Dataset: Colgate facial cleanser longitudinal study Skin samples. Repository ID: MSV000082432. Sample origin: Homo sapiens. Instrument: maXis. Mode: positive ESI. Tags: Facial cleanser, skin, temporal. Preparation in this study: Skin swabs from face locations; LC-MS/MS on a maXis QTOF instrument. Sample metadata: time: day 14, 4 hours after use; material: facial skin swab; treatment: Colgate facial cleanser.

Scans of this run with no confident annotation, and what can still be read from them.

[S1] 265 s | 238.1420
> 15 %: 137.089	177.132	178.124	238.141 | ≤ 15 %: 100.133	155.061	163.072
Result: Ion formula C13H20NO3+; adduct and structure open. This scan alone may not settle the call.

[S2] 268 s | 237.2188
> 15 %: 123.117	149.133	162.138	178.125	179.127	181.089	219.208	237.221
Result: Precursor loses H2O to 219.208. Ion formula C16H29O+; adduct and structure open. This scan alone may not settle the call.

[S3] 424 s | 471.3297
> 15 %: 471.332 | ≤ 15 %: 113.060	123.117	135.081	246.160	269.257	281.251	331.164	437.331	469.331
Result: By mass alone: 135.081 C9H11O+, 123.117 C9H15+.

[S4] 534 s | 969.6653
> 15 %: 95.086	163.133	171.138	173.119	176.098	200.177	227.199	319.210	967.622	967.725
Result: By mass alone: 163.133 C8H19O3+, 95.086 C7H11+.

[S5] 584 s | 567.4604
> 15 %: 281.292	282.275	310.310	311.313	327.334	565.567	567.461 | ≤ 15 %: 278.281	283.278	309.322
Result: No annotation.
